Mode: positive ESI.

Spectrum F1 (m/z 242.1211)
**+ (below 15%)** 196.084, 93.056, 97.070, 150.038, 214.088, 91.030, 178.104, 134.099, 134.042, 106.139, 168.055
**++ (15-50%)** 242.122 [C12H20NO2S+ precursor], 178.067 [C10H12NS+ loss of C2H8O2]
**+++ (above 50% of base peak)** 106.065 [C7H8N+]
Best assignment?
Ion formula probably C12H20NO2S+. This spectrum alone may not be enough to confirm it. Observed at 9.9 min.

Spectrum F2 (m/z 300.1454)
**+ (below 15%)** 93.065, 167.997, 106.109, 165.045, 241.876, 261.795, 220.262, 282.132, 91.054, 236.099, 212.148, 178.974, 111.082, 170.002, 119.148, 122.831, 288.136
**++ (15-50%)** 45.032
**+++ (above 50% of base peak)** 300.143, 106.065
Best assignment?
By mass alone: 106.065 C7H8N+. Ranked ion formulas (unconfirmed): C14H22NO6+, score 0.09. Observed at 9.9 min.

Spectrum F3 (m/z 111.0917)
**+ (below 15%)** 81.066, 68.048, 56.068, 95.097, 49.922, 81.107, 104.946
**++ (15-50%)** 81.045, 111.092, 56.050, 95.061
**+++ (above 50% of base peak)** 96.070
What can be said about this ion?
Composition C6H11N2+; not identified further. Observed at 10.0 min.

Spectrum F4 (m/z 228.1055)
**+ (below 15%)** 228.105 [C11H18NO2S+ precursor], 107.071, 106.104, 186.090, 170.053, 44.065, 83.030, 62.985, 170.078, 63.004, 170.947, 185.043, 150.033, 69.084
**++ (15-50%)** 186.055, 168.044
**+++ (above 50% of base peak)** 106.064 [C7H8N+]
Best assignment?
Likely formula C11H17NO2S ([M+H]+, ion C11H18NO2S+). A better scan would help confirm this. Observed at 10.0 min.

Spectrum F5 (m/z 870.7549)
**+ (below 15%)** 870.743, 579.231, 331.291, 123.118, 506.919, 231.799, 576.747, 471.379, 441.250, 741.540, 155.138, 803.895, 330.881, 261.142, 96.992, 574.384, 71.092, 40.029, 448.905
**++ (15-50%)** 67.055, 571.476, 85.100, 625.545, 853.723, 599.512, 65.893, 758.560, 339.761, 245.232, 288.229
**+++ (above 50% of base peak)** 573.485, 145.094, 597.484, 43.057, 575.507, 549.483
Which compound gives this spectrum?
Composition C55H100NO6+; not identified further. Observed at 10.1 min.

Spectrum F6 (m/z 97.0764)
**+ (below 15%)** 42.047, 78.011, 85.993, 54.058, 57.892
**++ (15-50%)** 97.076 [C5H9N2+ precursor], 42.036, 56.073
**+++ (above 50% of base peak)** 56.049 [C3H6N+ loss of C2H3N]
Which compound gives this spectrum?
Composition C5H9N2+; not identified further. A better scan would help confirm this. Observed at 10.3 min.

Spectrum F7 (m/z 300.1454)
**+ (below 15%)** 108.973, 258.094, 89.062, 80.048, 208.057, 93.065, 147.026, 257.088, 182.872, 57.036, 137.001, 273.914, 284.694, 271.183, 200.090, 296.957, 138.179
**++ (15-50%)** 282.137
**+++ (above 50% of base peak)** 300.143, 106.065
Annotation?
By mass alone: 106.065 C7H8N+. Ranked ion formulas (unconfirmed): C14H22NO6+, score 0.12. Observed at 10.3 min.

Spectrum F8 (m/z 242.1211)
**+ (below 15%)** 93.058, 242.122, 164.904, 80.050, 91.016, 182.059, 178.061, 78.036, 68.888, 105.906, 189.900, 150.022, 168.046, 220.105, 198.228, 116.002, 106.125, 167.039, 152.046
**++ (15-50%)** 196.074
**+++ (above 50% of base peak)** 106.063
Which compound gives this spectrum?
Composition C12H20NO2S+; not identified further. A better scan would help confirm this. Some main peaks are unassigned, so the spectrum may be mixed. Observed at 10.3 min.

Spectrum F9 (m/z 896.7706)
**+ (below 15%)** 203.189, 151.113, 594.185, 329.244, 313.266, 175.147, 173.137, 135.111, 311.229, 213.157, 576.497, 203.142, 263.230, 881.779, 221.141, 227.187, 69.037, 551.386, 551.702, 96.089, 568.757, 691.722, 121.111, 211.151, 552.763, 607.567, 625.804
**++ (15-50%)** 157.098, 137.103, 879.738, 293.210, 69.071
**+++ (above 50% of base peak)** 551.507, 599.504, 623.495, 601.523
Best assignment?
Composition C57H102NO6+; not identified further. Observed at 10.3 min.

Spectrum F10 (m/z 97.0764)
**+ (below 15%)** 82.046, 69.045 [C3H5N2+ loss of C2H4], 82.081
**++ (15-50%)** 42.034 [C2H4N+ loss of C3H5N], 97.076 [C5H9N2+ precursor]
**+++ (above 50% of base peak)** 56.048 [C3H6N+ loss of C2H3N]
Annotation?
Composition C5H9N2+; not identified further. A better scan would help confirm this. Observed at 10.4 min.

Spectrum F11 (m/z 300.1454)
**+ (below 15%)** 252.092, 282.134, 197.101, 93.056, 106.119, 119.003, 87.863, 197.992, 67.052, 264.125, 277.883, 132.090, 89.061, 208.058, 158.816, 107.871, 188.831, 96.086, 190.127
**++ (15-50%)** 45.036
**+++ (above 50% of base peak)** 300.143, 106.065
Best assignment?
By mass alone: 106.065 C7H8N+. Ranked ion formulas (unconfirmed): C14H22NO6+, score 0.09. Observed at 10.5 min.

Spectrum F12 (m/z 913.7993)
**+ (below 15%)** 617.557 [C39H73N2O3+], 878.764, 600.621, 616.653, 590.535, 619.698, 263.232 [C13H31N2O3+], 544.582, 442.724, 617.286, 617.755, 615.686, 717.919, 602.539, 288.331, 95.080, 903.213, 576.799, 435.039, 511.236, 115.984, 553.660, 896.897, 544.520, 897.013, 630.557, 536.449
**++ (15-50%)** 614.512 [C39H68NO4+], 599.497 [C34H67N2O6+], 896.762, 613.527 [C39H69N2O3+], 165.139
**+++ (above 50% of base peak)** 59.060 [C2H7N2+], 615.534 [C40H71O4+], 616.534, 600.506
Identity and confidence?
Ion formula probably C57H105N2O6+. Another ion of the same compound would help confirm this. Observed at 10.5 min.

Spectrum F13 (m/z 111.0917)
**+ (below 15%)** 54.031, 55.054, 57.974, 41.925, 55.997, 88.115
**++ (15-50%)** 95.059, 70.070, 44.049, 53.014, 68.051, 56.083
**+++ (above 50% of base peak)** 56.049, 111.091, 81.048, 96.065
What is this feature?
Composition C6H11N2+; not identified further. Observed at 10.6 min.

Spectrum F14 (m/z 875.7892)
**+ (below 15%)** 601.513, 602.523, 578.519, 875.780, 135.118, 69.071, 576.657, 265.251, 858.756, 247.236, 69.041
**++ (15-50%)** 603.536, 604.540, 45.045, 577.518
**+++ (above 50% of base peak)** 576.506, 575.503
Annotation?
Ion formula probably C55H104NO6+. Observed at 10.6 min.

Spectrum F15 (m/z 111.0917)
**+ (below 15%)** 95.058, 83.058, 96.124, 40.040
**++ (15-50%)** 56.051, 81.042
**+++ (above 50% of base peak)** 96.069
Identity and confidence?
Ion formula probably C6H11N2+. This spectrum alone may not be enough to confirm it. Observed at 10.7 min.

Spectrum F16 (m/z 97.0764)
**+ (below 15%)** 42.031, 40.998, 80.047, 58.919
**+++ (above 50% of base peak)** 56.050 [C3H6N+ loss of C2H3N], 97.076 [C5H9N2+ precursor]
Annotation?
Composition C5H9N2+; not identified further. A better scan would help confirm this. Observed at 10.7 min.

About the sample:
Sample origin: Mus musculus
This injection: method: Q-TOF positive mode, MS/MS, CSH column
Dataset: Metabolomics Workbench ST000321 - GNPS - Effects of LGG on current drinkers gut metabolism
